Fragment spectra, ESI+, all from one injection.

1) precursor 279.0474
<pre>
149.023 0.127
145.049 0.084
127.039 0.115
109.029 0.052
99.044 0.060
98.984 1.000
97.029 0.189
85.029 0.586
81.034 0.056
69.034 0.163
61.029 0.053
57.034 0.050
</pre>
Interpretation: [M+H]+ of C6H15O10P; best candidate, uncertain: O=P(O)(O)OC(O)C(O)C(O)C(O)C(O)CO. Likely class: Organic phosphoric acids and derivatives. CE 27.5.
Assigned peaks: 145.049: C6H9O4+; 127.039: C6H7O3+; 109.029: C6H5O2+; 99.044: C5H7O2+; 98.984: H4O4P+; 97.029: C5H5O2+; 85.029: C4H5O2+; 81.034: C5H5O+; 69.034: C4H5O+; 61.029: C2H5O2+; 57.034: C3H5O+
Candidates for C6H15O10P [M+H]+, with the chance of each: O=P(O)(O)OC(O)C(O)C(O)C(O)C(O)CO: 0.54; none of these: 0.46

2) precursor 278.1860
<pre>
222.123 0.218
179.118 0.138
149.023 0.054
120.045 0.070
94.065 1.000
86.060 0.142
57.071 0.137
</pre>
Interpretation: Best ion formula, uncertain: C15H24N3O2+. CE 27.5.
Assigned peaks: 222.123: C11H16N3O2+ (loss of C4H8); 179.118: C10H15N2O+ (loss of C5H9NO); 120.045: C7H6NO+; 94.065: C6H8N+; 86.060: C4H8NO+; 57.071: C4H9+
Candidates for C15H23N3O2 [M+H]+, with the chance of each: 1-(tert-butylcarbamoyl)-3-phenyl-1-propan-2-ylurea, CC(C)N(C(=O)Nc1ccccc1)C(=O)NC(C)(C)C: 0.21; CCCN(C(=O)Nc1ccccc1)C(=O)NC(C)(C)C (in silico): 0.04; none of these: 0.75

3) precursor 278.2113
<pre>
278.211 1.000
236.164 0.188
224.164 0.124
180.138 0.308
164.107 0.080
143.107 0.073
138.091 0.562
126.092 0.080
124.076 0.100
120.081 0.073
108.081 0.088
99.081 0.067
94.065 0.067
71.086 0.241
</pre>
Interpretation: Ion C17H28NO2+, likely [M+H]+ of C17H27NO2; structure open. CE 27.5.
Assigned peaks: 278.211: C17H28NO2+ (precursor); 236.164: C14H22NO2+ (loss of C3H6); 224.164: C13H22NO2+ (loss of C4H6); 180.138: C11H18NO+ (loss of C6H10O); 164.107: C10H14NO+; 143.107: C8H15O2+; 138.091: C8H12NO+; 126.092: C7H12NO+; 124.076: C7H10NO+; 120.081: C8H10N+; 108.081: C7H10N+; 99.081: C6H11O+; 94.065: C6H8N+; 71.086: C5H11+

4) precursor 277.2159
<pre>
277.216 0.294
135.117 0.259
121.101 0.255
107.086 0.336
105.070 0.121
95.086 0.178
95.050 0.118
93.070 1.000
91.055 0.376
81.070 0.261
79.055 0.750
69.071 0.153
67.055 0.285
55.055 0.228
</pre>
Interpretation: Probably FA 18:3;O, C18H30O3, as [M+H-H2O]+. CE 27.5.
Assigned peaks: 277.216: C18H29O2+ (precursor); 135.117: C10H15+; 121.101: C9H13+; 107.086: C8H11+; 105.070: C8H9+; 95.086: C7H11+; 95.050: C6H7O+; 93.070: C7H9+; 91.055: C7H7+; 81.070: C6H9+; 79.055: C6H7+; 69.071: C5H9+; 67.055: C5H7+; 55.055: C4H7+

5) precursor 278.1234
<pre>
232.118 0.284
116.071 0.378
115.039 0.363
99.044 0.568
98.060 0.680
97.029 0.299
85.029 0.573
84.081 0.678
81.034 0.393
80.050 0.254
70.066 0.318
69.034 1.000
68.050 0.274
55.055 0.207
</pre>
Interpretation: Ion C11H20NO7+, likely [M+H]+ of C11H19NO7; structure open. CE 27.5.
Assigned peaks: 232.118: C10H18NO5+ (loss of CH2O2); 116.071: C5H10NO2+; 115.039: C5H7O3+; 99.044: C5H7O2+; 98.060: C5H8NO+; 97.029: C5H5O2+; 85.029: C4H5O2+; 84.081: C5H10N+; 81.034: C5H5O+; 80.050: C5H6N+; 70.066: C4H8N+; 69.034: C4H5O+; 68.050: C4H6N+; 55.055: C4H7+

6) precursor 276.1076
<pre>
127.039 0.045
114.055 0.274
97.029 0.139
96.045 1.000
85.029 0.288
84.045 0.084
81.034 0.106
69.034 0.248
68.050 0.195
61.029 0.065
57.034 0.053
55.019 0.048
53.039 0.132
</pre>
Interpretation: Ion C11H18NO7+, likely [M+H]+ of C11H17NO7; structure open. CE 27.5.
Assigned peaks: 127.039: C6H7O3+; 114.055: C5H8NO2+; 97.029: C5H5O2+; 96.045: C5H6NO+; 85.029: C4H5O2+; 84.045: C4H6NO+; 81.034: C5H5O+; 69.034: C4H5O+; 68.050: C4H6N+; 61.029: C2H5O2+; 57.034: C3H5O+; 55.019: C3H3O+; 53.039: C4H5+

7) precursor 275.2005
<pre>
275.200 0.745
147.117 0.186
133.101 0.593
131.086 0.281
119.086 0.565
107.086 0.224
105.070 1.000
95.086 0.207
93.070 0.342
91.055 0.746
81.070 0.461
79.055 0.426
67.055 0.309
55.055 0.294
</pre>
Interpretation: Low-mass fragments fit 147.117 C11H15+, 133.101 C10H13+, 131.086 C10H11+, 119.086 C9H11+, 107.086 C8H11+, 105.070 C8H9+, 95.086 C7H11+, 93.070 C7H9+, 91.055 C7H7+, 81.070 C6H9+, 79.055 C6H7+. CE 27.5.

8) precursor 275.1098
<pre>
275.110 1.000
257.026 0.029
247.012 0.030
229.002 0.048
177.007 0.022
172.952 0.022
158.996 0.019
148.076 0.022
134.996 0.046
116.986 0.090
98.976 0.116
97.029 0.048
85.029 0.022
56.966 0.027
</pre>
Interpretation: Low-mass fragments fit 97.029 C5H5O2+, 85.029 C4H5O2+. CE 27.5.

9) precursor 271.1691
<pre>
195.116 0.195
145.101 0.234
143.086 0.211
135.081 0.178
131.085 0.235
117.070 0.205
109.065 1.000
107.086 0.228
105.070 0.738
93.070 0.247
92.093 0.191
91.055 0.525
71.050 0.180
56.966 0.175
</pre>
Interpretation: Ion C18H23O2+, likely [M+H]+ of C18H22O2; structure open. CE 27.5.
Assigned peaks: 195.116: C15H15+ (loss of C3H8O2); 145.101: C11H13+; 143.086: C11H11+; 135.081: C9H11O+; 131.085: C10H11+; 117.070: C9H9+; 109.065: C7H9O+; 107.086: C8H11+; 105.070: C8H9+; 93.070: C7H9+; 91.055: C7H7+; 71.050: C4H7O+
Candidates for C18H22O2 [M+H]+, with the chance of each: 6,11-dimethylhexadeca-3,5,7,9,11,13-hexaene-2,15-dione, CC(=O)C=CC=C(C)C=CC=CC(C)=CC=CC(C)=O: 0.08; CC1(O)C=C2CCc3ccc(cc3)CCC1=CC2(C)O: 0.07; CC12CCC3C(=C1CCC2=O)CCC1=CC(=O)CCC13: 0.07; octadeca-3,15-dien-8,10-diyne-2,17-dione, CC(=O)C=CCCCC#CC#CCCCC=CC(C)=O: 0.06; none of these: 0.72

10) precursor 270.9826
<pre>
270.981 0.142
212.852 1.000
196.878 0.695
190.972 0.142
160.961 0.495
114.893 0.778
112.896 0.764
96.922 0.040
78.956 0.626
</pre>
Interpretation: Likely inorganic or metal-containing ion. CE 27.5.

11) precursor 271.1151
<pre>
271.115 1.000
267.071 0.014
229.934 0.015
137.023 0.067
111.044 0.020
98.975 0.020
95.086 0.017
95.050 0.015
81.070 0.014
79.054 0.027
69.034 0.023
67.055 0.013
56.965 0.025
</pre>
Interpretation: Low-mass fragments fit 95.086 C7H11+, 81.070 C6H9+, 79.054 C6H7+, 69.034 C4H5O+. CE 27.5.

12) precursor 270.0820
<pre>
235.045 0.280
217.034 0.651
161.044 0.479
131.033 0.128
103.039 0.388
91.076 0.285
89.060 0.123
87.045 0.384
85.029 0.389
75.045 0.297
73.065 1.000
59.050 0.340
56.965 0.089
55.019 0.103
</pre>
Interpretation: Ion C8H16NO9+, likely [M+NH4]+ of C8H12O9; structure open. CE 27.5.
Assigned peaks: 235.045: C8H11O8+ (loss of H2O + NH3); 217.034: C8H9O7+ (loss of 2 H2O + NH3); 161.044: C6H9O5+; 131.033: C5H7O4+; 103.039: C4H7O3+; 91.076: C4H11O2+; 89.060: C4H9O2+; 87.045: C4H7O2+; 85.029: C4H5O2+; 75.045: C3H7O2+; 73.065: C4H9O+; 59.050: C3H7O+; 55.019: C3H3O+

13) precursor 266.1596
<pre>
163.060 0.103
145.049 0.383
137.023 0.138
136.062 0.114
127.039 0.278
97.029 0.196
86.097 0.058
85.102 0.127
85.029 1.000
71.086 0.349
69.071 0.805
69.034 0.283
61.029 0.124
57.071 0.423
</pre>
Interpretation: Ion C11H24NO6+, likely [M+NH4]+ of C11H20O6; structure open. CE 27.5.
Assigned peaks: 163.060: C6H11O5+; 145.049: C6H9O4+; 137.023: C7H5O3+; 127.039: C6H7O3+; 97.029: C5H5O2+; 85.102: C6H13+; 85.029: C4H5O2+; 71.086: C5H11+; 69.071: C5H9+; 69.034: C4H5O+; 61.029: C2H5O2+; 57.071: C4H9+
Candidates for C11H20O6 [M+NH4]+, with the chance of each: CC(C)=CCOC1OC(CO)C(O)C(O)C1O: 0.06; 2-Methyl-2-buten-1-ol O-Glucopyranoside, CC=C(C)COC1OC(CO)C(O)C(O)C1O: 0.06; Crenulatin, C=CC(C)(C)OC1OC(CO)C(O)C(O)C1O: 0.03; none of these: 0.85

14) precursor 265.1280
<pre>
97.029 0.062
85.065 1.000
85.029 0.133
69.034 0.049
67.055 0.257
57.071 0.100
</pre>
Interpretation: Ion C11H21O7+, likely [M+H]+ of C11H20O7; structure open. CE 27.5.
Assigned peaks: 97.029: C5H5O2+; 85.065: C5H9O+; 85.029: C4H5O2+; 69.034: C4H5O+; 67.055: C5H7+; 57.071: C4H9+

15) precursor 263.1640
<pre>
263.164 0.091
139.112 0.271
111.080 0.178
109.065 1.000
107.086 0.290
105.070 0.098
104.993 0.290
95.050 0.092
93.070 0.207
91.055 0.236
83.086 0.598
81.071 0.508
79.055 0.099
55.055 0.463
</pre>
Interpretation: Best ion formula, uncertain: C16H23O3+. This spectrum alone may not be enough to confirm it. CE 27.5.
Assigned peaks: 263.164: C16H23O3+ (precursor); 139.112: C9H15O+; 111.080: C7H11O+; 109.065: C7H9O+; 107.086: C8H11+; 105.070: C8H9+; 95.050: C6H7O+; 93.070: C7H9+; 91.055: C7H7+; 83.086: C6H11+; 81.071: C6H9+; 79.055: C6H7+; 55.055: C4H7+

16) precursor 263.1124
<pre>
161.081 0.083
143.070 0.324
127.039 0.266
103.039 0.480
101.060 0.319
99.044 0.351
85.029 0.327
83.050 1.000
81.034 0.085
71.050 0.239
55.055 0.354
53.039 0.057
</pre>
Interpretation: Ion C11H19O7+, likely [M+H]+ of C11H18O7; structure open. CE 27.5.
Assigned peaks: 161.081: C7H13O4+; 143.070: C7H11O3+; 127.039: C6H7O3+; 103.039: C4H7O3+; 101.060: C5H9O2+; 99.044: C5H7O2+; 85.029: C4H5O2+; 83.050: C5H7O+; 81.034: C5H5O+; 71.050: C4H7O+; 55.055: C4H7+; 53.039: C4H5+

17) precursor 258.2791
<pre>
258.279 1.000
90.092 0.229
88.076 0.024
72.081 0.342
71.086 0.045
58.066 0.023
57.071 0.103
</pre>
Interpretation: Tentatively dodecyl-(2-hydroxyethyl)-dimethylazanium, CCCCCCCCCCCC[N+](C)(C)CCO or a related isomer (C16H36NO, [M]+). Likely class: Organonitrogen compounds. CE 27.5.
Assigned peaks: 258.279: C16H36NO+ (precursor); 90.092: C4H12NO+; 88.076: C4H10NO+; 72.081: C4H10N+; 71.086: C5H11+; 58.066: C3H8N+; 57.071: C4H9+
Candidates for C16H36NO [M]+, with the chance of each: dodecyl-(2-hydroxyethyl)-dimethylazanium, CCCCCCCCCCCC[N+](C)(C)CCO: 0.68; none of these: 0.32

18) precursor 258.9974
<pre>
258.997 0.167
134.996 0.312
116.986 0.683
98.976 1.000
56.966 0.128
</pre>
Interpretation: Likely inorganic or metal-containing ion. CE 27.5.

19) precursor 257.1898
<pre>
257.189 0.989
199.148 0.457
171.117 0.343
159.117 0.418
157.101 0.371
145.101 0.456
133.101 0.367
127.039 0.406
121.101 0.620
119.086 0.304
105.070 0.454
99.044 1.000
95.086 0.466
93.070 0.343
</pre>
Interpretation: Composition C18H25O+; not identified further. CE 27.5.
Assigned peaks: 257.189: C18H25O+ (precursor); 199.148: C15H19+ (loss of C3H6O); 171.117: C13H15+ (loss of C5H10O); 159.117: C12H15+ (loss of C6H10O); 157.101: C12H13+; 145.101: C11H13+; 133.101: C10H13+; 121.101: C9H13+; 119.086: C9H11+; 105.070: C8H9+; 95.086: C7H11+; 93.070: C7H9+

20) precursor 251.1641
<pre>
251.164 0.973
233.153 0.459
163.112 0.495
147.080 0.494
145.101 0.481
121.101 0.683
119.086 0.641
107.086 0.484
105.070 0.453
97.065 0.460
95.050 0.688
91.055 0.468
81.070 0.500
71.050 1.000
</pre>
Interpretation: Ion C15H23O3+, likely [M+H]+ of C15H22O3; structure open. CE 27.5.
Assigned peaks: 251.164: C15H23O3+ (precursor); 233.153: C15H21O2+ (loss of H2O); 163.112: C11H15O+ (loss of C4H8O2); 147.080: C10H11O+; 145.101: C11H13+; 121.101: C9H13+; 119.086: C9H11+; 107.086: C8H11+; 105.070: C8H9+; 97.065: C6H9O+; 95.050: C6H7O+; 91.055: C7H7+; 81.070: C6H9+; 71.050: C4H7O+

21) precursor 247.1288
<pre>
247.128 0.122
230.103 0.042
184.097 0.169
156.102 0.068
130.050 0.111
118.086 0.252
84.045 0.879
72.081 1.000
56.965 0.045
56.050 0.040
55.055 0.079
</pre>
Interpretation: [M+H]+ of C10H18N2O5, probably gamma-glutamylvaline, CC(C)C(NC(=O)CCC(N)C(=O)O)C(=O)O. Likely class: Carboxylic acids and derivatives. CE 27.5.
Assigned peaks: 247.128: C10H19N2O5+ (precursor); 230.103: C10H16NO5+ (loss of NH3); 184.097: C9H14NO3+ (loss of CH5NO2); 156.102: C8H14NO2+ (loss of C2H5NO3); 130.050: C5H8NO3+ (*C(=O)CCC(N)C(=O)O); 118.086: C5H12NO2+ (*NC(C(=O)O)C(C)C); 84.045: C4H6NO+; 72.081: C4H10N+ valine immonium; 56.050: C3H6N+; 55.055: C4H7+
Candidates for C10H18N2O5 [M+H]+, with the chance of each: gamma-glutamylvaline, CC(C)C(NC(=O)CCC(N)C(=O)O)C(=O)O: 0.71; 2-amino-5-[[(1S)-1-carboxybutyl]amino]-5-oxopentanoic acid, CCCC(NC(=O)CCC(N)C(=O)O)C(=O)O: 0.04; none of these: 0.25

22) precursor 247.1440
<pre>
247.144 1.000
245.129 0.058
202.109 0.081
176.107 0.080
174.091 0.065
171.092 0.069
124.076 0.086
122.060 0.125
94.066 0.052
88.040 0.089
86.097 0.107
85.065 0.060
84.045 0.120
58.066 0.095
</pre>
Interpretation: The ion at 124.076 would be the monomer if this is a proton-bound dimer. Tentative formulas, best first: C14H19N2O2+ (77% of fragment height). Under C14H19N2O2+: main product ions: 176.107 C11H14NO+, 174.091 C11H12NO+, 171.092 C11H11N2+, 124.076 C7H10NO+, 122.060 C7H8NO+, 94.066 C6H8N+, 88.040 C3H6NO2+, 86.097 C5H12N+, 85.065 C5H9O+, 84.045 C4H6NO+, 58.066 C3H8N+. CE 27.5.

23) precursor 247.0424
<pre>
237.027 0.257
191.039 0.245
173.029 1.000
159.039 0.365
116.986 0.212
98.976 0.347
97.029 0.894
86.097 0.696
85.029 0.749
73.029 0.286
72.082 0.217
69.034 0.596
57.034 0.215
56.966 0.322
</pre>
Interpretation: Low-mass fragments fit 97.029 C5H5O2+, 85.029 C4H5O2+, 73.029 C3H5O2+. CE 27.5.

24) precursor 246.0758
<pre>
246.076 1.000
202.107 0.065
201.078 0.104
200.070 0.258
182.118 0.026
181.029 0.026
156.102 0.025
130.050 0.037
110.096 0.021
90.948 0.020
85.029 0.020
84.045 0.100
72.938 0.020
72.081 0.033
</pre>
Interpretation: Ion C13H12NO4+, likely [M+H]+ of C13H11NO4; structure open. CE 27.5.
Assigned peaks: 246.076: C13H12NO4+ (precursor); 201.078: C12H11NO2+•; 200.070: C12H10NO2+ (loss of CH2O2); 130.050: C5H8NO3+; 85.029: C4H5O2+; 84.045: C4H6NO+

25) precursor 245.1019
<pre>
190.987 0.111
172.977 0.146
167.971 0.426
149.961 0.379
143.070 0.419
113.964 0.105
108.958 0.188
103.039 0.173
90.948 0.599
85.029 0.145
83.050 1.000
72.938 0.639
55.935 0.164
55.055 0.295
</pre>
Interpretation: Best ion formula, uncertain: C11H17O6+. Some main peaks are unassigned, so the spectrum may be mixed. CE 27.5.

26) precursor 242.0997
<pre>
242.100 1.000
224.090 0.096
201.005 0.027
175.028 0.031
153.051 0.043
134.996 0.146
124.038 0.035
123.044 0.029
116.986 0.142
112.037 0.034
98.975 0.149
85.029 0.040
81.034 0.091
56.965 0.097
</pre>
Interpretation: Best ion formula, uncertain: C9H17NNaO5+. This spectrum alone may not be enough to confirm it. CE 27.5.

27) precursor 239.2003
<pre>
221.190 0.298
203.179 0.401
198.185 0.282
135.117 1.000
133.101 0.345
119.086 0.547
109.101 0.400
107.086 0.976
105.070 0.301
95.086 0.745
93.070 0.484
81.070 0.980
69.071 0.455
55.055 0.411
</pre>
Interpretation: Ion C15H27O2+, likely [M+H]+ of C15H26O2; structure open. CE 27.5.
Assigned peaks: 221.190: C15H25O+ (loss of H2O); 203.179: C15H23+ (loss of 2 H2O); 135.117: C10H15+; 119.086: C9H11+; 109.101: C8H13+; 107.086: C8H11+; 105.070: C8H9+; 95.086: C7H11+; 93.070: C7H9+; 81.070: C6H9+; 69.071: C5H9+; 55.055: C4H7+

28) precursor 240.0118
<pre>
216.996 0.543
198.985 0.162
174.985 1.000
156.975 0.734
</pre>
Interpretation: Likely inorganic or metal-containing ion. CE 27.5.

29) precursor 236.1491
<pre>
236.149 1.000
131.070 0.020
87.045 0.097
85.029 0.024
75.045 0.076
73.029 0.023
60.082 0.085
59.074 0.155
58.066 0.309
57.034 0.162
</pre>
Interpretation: [M+H]+ of C10H21NO5, probably C[N+](C)(C)C(CCOCC(O)CO)C(=O)[O-]. Likely class: Carboxylic acids and derivatives. CE 27.5.
Assigned peaks: 236.149: C10H22NO5+ (precursor); 131.070: C6H11O3+; 87.045: C4H7O2+; 85.029: C4H5O2+; 75.045: C3H7O2+; 73.029: C3H5O2+; 60.082: C3H10N+ protonated trimethylamine; 58.066: C3H8N+; 57.034: C3H5O+
Candidates for C10H21NO5 [M+H]+, with the chance of each: C[N+](C)(C)C(CCOCC(O)CO)C(=O)[O-]: 0.76; none of these: 0.24

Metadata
Study organism: Alsophila spinulosa
Acquired on: Q Exactive
Project: Reference metabolome of Alsophila spinulosa, several tissues, redundant spectra removed
